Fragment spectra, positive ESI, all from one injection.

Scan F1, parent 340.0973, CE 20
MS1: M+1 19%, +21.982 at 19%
43.0180 | 0.075 (C2H3O+)
43.0530 | 0.041 (C3H7+)
45.0328 | 0.194 (C2H5O+)
57.0328 | 0.104 (C3H5O+)
60.0788 | 0.055 (C3H10N+)
69.0326 | 0.059 (C4H5O+)
71.0113 | 0.099 (C3H3O2+)
85.0296 | 0.046 (C4H5O2+)
113.0211 | 0.071 (C5H5O3+)
119.0474 | 0.093 (C8H7O+)
136.0735 | 0.107 (C8H10NO+)
137.0762 | 0.055
141.0151 | 0.116
146.0569 | 0.141
149.0455 | 0.178 (C5H9O5+ (C10H9NO3 lost))
159.0278 | 0.065 (C6H7O5+ (C9H11NO3 lost))
162.0511 | 0.048
163.0365 | 0.099 (C9H7O3+ (C6H11NO5 lost))
164.0678 | 1.000
188.0638 | 0.046
241.0453 | 0.045
340.0977 | 0.046 (C15H18NO8+ (precursor))
ID: Ion C15H18NO8+, likely [M+H]+ of C15H17NO8; structure open. Likely class: Organooxygen compounds. A better scan would help confirm this. tR 423 s.

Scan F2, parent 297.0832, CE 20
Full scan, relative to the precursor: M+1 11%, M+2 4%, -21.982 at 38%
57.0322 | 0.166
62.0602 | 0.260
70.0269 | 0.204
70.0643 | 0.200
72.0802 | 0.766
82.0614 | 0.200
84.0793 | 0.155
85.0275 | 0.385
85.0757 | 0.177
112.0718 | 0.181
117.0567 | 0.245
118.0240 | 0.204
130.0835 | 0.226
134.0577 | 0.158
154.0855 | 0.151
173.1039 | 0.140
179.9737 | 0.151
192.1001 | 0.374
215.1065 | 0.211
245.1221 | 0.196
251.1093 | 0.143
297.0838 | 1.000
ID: Low-mass fragments fit 85.0757 C4H9N2+, 84.0793 C5H10N+, 72.0802 C4H10N+, 70.0643 C4H8N+, 70.0269 C3H4NO+, 62.0602 C2H8NO+, 57.0322 C3H5O+. Commonly read as 84.0793 (lysine or pipecolate immonium), 70.0643 (proline immonium), though other structures fit. No formula scored well. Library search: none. tR 423 s.

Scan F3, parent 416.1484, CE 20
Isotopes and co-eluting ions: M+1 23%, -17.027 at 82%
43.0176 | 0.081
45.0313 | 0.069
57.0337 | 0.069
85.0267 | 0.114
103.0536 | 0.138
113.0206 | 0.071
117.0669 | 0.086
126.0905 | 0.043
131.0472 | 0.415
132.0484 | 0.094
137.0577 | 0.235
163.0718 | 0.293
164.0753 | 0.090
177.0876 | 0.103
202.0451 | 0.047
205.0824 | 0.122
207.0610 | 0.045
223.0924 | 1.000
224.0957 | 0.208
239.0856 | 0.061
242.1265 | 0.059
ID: Ion formula C18H26NO10+; adduct and structure open. A better scan would help confirm this. Some main peaks are unassigned, so the spectrum may be mixed. tR 424 s.

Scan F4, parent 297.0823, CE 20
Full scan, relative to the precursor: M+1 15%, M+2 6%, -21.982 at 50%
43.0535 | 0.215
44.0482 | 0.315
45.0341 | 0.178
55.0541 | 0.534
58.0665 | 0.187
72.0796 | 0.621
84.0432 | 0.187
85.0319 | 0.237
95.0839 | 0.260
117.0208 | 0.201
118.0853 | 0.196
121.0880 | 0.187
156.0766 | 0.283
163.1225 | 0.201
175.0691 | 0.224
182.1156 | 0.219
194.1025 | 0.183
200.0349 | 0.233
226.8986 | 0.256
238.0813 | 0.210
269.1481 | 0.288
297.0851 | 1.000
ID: Precursor loses C6H12O6 to 117.0208. Low-mass fragments fit 118.0853 C5H12NO2+, 72.0796 C4H10N+, 58.0665 C3H8N+, 55.0541 C4H7+, 45.0341 C2H5O+, 44.0482 C2H6N+, 43.0535 C3H7+. No formula scored well. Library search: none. tR 422 s.

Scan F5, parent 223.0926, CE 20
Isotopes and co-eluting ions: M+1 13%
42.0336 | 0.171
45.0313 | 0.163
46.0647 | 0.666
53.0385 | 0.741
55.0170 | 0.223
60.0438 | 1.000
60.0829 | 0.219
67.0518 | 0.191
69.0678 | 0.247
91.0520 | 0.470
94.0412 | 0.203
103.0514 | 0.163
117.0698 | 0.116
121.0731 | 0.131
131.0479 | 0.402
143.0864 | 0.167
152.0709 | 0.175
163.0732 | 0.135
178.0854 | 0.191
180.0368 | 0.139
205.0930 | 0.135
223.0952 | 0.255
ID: Ion formula C12H15O4+; adduct and structure open. A better scan would help confirm this. Some main peaks are unassigned, so the spectrum may be mixed. tR 423 s.

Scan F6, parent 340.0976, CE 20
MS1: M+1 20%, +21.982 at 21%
42.0328 | 0.065 (C2H4N+)
43.0180 | 0.051 (C2H3O+)
45.0329 | 0.115 (C2H5O+)
53.0376 | 0.065 (C4H5+)
57.0329 | 0.115 (C3H5O+)
61.0273 | 0.091 (C2H5O2+)
71.0119 | 0.110 (C3H3O2+)
73.0282 | 0.118 (C3H5O2+)
118.0623 | 0.058
121.0258 | 0.052
134.0544 | 0.049
136.0741 | 0.097 (C8H10NO+)
141.0169 | 0.177 (C6H5O4+ (C9H13NO4 lost))
146.0580 | 0.109 (C9H8NO+ (C6H10O7 lost))
147.0421 | 0.094 (C9H7O2+ (C6H11NO6 lost))
149.0438 | 0.081 (C5H9O5+ (C10H9NO3 lost))
159.0254 | 0.071
160.0743 | 0.057 (C10H10NO+ (C5H8O7 lost))
163.0353 | 0.065
164.0676 | 1.000
165.0693 | 0.070
ID: Ion C15H18NO8+, likely [M+H]+ of C15H17NO8; structure open. Likely class: Organooxygen compounds. A better scan would help confirm this. tR 423 s.

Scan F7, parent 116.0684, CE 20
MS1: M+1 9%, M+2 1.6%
70.0646 | 1.000 (C4H8N+ pyrrolinium (proline/pyrrolidine immonium))
93.9440 | 0.098
108.0339 | 0.098
ID: [M+H]+ of C5H9NO2, probably Proline, O=C(O)C1CCCN1. Likely class: Carboxylic acids and derivatives. A better scan would help confirm this. tR 424 s.
Chance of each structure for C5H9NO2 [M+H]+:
Proline, O=C(O)C1CCCN1: 75%
something else: 25%

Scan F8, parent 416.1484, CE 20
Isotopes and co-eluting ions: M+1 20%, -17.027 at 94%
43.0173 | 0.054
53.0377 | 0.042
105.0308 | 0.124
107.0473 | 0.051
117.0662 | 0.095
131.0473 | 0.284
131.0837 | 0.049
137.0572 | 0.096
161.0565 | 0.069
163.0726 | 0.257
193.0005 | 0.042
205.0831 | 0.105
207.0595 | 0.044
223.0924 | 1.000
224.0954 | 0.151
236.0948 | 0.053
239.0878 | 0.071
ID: Ion formula C18H26NO10+; adduct and structure open. A better scan would help confirm this. Some main peaks are unassigned, so the spectrum may be mixed. tR 423 s.

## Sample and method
Species: Homo sapiens
Mass spectrometer: Bruker TIMS tof MS
Study design: Evaluates filter aided sample preparation (FASP) as a way to isolate both protein and metabolite fractions from one urine sample. Metabolite profiles of FASP filtrate and FASP residue (concentrate) are compared with untreated raw urine by LC-MS.
Material: urine
Extract: untreated raw urine
Run details: sample source: Urine; factor: Metabolite peak Area; chromatography: Reversed phase; Bruker Intensity Solo 1.8 C18-2 (2.1 × 100 mm 1.8 μm 90 Å)
Title: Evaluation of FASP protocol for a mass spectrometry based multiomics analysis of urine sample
